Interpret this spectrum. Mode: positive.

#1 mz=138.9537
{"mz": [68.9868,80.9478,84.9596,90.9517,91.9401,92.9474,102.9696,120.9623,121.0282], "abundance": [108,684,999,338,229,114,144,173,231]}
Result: Reads as inorganic or metal-containing ion. Confidence 0.80. RT 0.8 min.

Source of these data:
Organism: Mus musculus
Instrument: Q Exactive HF
Study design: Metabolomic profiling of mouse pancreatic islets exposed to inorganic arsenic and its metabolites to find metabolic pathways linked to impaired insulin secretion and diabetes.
This injection: material: pancreatic islets
Dataset: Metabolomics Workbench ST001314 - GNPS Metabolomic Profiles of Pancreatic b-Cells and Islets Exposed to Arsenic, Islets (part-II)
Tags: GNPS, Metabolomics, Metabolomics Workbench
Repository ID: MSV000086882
